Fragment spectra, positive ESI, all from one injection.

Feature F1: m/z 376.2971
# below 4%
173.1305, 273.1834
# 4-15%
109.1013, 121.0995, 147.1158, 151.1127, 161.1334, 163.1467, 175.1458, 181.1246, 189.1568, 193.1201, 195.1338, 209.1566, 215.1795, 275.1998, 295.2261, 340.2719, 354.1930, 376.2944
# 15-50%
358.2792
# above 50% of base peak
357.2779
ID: By mass alone: 161.1334 C12H17+, 109.1013 C8H13+. Formula candidates: C22H38N3O2+ 0.14. RT 5.2 min.

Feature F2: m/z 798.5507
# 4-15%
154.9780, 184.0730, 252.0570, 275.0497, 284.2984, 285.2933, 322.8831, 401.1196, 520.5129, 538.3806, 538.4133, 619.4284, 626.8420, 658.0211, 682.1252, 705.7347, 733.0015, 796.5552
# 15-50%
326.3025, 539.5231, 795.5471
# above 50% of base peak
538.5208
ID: Fragments: 538.5208 C34H68NO3+, 184.0730 C5H15NO4P+. Likely the lipid PI-Cer 34:0;O3 (C40H80NO12P, [M+H]+). RT 5.8 min.

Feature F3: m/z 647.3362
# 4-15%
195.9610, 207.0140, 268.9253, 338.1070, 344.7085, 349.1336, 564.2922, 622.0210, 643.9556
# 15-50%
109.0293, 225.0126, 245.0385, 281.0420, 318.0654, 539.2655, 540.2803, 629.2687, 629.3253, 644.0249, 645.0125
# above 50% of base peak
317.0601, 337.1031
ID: Losses from the precursor: H2O to 629.3253. By mass alone: 109.0293 C6H5O2+. RT 5.8 min.

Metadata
Organism: Homo sapiens
Instrument: impact
Study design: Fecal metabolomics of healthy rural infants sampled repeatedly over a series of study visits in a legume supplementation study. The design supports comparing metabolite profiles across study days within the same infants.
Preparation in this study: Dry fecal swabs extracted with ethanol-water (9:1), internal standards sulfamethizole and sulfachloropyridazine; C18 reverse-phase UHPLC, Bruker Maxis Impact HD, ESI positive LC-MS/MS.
Run details: material: feces; time: day 24; extract: ethanol-water (9:1); clinical group: healthy; method: C18 reverse phase, ESI positive, Maxis Impact HD
Data set: Malawi Legume Study
Accession: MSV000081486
